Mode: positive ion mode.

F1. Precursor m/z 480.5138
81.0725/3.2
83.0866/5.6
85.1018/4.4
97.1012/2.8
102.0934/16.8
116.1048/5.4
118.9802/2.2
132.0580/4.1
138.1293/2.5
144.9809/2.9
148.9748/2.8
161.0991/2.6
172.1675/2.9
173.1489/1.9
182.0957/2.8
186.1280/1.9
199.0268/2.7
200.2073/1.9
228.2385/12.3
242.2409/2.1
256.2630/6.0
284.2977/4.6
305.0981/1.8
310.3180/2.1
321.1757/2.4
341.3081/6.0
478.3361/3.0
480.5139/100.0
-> Ion formula probably C32H66NO+. This scan alone may not settle the call. RT = 5.9 min

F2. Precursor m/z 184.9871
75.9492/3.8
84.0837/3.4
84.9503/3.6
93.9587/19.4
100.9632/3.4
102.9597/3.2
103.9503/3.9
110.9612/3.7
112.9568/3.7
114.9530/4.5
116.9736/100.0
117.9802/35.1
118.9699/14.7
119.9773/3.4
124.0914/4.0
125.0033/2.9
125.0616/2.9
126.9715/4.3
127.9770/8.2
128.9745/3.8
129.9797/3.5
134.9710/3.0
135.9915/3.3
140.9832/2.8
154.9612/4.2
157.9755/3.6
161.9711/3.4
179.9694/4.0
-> Likely inorganic or metal-containing ion. Estimated probability 0.80. RT = 6.2 min

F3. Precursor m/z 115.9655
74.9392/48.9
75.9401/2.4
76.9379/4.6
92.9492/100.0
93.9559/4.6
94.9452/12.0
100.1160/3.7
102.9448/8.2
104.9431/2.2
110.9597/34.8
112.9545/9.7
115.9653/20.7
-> Likely inorganic or metal-containing ion. Estimated probability 0.80. RT = 6.2 min

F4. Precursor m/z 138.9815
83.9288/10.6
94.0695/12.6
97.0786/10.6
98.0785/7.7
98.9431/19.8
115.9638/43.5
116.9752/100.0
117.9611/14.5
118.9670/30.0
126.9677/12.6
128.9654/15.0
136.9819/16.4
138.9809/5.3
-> Likely inorganic or metal-containing ion. Estimated probability 0.80. RT = 6.2 min

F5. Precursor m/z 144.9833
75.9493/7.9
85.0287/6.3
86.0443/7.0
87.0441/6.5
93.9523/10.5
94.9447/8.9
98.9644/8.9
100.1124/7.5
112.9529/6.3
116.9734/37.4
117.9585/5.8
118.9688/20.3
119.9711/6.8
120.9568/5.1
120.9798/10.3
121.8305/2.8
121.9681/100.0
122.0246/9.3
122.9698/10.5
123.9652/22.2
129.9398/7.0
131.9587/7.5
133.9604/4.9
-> Likely inorganic or metal-containing ion. Estimated probability 0.80. RT = 6.2 min

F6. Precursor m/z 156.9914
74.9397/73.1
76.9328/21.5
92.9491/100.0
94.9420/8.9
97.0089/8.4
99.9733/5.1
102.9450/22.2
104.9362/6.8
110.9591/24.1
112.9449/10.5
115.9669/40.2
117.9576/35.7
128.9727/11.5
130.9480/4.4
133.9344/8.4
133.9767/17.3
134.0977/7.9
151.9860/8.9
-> Likely inorganic or metal-containing ion. Estimated probability 0.80. RT = 6.2 min

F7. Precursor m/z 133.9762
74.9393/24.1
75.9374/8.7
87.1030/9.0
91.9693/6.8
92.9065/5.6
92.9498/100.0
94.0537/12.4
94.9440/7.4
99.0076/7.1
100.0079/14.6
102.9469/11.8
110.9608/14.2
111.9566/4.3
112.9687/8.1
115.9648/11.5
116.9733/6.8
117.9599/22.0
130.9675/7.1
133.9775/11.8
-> Likely inorganic or metal-containing ion. This scan alone may not settle the call. Estimated probability 0.77. RT = 6.3 min

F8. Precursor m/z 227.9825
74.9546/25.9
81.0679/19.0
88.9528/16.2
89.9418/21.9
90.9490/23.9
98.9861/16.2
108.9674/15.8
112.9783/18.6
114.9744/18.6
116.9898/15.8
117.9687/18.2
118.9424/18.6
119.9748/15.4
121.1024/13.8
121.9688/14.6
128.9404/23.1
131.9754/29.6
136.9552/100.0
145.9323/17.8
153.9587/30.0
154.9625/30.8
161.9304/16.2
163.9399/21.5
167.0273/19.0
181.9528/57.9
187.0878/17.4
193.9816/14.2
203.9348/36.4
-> Likely inorganic or metal-containing ion. This scan alone may not settle the call. Estimated probability 0.78. RT = 6.6 min

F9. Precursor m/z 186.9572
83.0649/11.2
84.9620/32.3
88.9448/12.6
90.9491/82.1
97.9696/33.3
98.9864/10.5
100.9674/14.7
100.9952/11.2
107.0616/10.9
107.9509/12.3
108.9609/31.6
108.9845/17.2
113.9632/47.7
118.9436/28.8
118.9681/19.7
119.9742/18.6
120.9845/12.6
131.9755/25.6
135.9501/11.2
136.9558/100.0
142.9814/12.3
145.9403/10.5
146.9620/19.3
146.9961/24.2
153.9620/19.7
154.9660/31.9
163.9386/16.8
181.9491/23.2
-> Likely inorganic or metal-containing ion. Estimated probability 0.80. RT = 6.6 min

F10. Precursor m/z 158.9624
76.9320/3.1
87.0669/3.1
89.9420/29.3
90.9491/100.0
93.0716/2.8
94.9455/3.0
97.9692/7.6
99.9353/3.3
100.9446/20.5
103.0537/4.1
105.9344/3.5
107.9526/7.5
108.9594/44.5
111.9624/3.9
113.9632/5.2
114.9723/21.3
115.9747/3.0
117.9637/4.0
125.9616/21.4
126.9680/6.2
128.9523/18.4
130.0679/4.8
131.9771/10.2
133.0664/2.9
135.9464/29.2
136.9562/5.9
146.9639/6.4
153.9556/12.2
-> Likely inorganic or metal-containing ion. Estimated probability 0.80. RT = 6.7 min

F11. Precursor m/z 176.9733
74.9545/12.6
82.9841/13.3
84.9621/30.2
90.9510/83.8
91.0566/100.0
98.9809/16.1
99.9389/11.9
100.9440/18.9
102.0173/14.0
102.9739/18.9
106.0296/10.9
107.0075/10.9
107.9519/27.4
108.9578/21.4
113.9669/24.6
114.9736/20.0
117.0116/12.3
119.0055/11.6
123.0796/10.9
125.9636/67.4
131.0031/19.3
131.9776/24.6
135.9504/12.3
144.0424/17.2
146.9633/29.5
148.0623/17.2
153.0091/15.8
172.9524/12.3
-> Likely inorganic or metal-containing ion. This scan alone may not settle the call. Estimated probability 0.60. RT = 6.7 min

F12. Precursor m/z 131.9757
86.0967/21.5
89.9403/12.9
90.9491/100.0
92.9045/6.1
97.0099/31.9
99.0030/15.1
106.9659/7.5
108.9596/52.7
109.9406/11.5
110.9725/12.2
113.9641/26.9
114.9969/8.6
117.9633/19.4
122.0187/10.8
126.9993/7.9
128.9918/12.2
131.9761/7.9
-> Likely inorganic or metal-containing ion. Estimated probability 0.80. RT = 6.8 min

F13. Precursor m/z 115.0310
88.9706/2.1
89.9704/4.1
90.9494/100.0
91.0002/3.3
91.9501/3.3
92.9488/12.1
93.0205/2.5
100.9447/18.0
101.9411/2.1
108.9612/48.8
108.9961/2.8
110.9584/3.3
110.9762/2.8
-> Likely inorganic or metal-containing ion. Estimated probability 0.80. RT = 6.9 min

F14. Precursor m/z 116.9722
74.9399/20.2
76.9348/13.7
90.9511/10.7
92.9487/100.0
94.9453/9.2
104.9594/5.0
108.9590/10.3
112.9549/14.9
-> Likely inorganic or metal-containing ion. Estimated probability 0.80. RT = 6.9 min

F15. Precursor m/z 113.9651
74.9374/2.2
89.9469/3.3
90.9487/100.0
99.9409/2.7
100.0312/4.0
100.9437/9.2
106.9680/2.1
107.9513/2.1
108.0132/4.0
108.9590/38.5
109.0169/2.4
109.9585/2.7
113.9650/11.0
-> Reads as iron adduct ion (FeC2H4NO+). This scan alone may not settle the call. Estimated probability 0.91. RT = 6.9 min

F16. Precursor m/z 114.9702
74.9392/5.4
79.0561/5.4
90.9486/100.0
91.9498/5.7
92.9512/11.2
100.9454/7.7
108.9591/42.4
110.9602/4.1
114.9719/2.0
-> Likely inorganic or metal-containing ion. Estimated probability 0.80. RT = 6.9 min

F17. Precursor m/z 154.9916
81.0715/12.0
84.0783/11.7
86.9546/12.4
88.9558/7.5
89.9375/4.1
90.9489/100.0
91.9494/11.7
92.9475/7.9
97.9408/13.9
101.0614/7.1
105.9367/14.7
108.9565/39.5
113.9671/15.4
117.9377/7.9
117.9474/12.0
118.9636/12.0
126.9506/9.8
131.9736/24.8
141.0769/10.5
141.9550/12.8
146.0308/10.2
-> Likely inorganic or metal-containing ion. This scan alone may not settle the call. Estimated probability 0.71. RT = 6.9 min

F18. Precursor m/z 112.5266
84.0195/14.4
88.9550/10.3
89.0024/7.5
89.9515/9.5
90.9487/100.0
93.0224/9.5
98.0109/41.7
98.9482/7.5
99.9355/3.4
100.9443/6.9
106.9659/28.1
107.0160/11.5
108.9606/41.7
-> Likely inorganic or metal-containing ion. Estimated probability 0.80. RT = 6.9 min

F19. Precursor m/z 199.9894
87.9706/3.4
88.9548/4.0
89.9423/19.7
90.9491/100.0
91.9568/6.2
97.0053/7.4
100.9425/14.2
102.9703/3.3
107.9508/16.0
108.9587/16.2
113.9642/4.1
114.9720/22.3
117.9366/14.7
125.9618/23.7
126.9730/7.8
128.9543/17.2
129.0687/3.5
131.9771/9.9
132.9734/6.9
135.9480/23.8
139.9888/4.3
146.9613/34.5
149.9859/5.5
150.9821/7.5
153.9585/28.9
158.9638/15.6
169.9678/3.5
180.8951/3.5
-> Likely inorganic or metal-containing ion. Estimated probability 0.80. RT = 7.0 min

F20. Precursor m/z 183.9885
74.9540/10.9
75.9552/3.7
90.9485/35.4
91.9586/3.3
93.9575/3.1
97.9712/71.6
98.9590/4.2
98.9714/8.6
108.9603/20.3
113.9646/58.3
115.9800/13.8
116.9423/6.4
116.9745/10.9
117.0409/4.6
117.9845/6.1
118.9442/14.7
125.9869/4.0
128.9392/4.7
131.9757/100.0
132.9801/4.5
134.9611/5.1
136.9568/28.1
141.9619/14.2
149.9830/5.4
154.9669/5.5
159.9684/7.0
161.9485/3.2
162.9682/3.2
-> Likely inorganic or metal-containing ion. Estimated probability 0.80. RT = 7.0 min

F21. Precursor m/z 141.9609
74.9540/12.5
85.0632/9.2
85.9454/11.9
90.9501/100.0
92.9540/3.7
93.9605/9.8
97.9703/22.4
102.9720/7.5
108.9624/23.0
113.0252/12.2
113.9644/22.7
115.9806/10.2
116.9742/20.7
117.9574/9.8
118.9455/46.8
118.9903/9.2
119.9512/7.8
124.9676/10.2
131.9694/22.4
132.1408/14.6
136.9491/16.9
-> Likely inorganic or metal-containing ion. This scan alone may not settle the call. Estimated probability 0.71. RT = 7.0 min

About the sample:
Source: Mus musculus
MS platform: maXis
This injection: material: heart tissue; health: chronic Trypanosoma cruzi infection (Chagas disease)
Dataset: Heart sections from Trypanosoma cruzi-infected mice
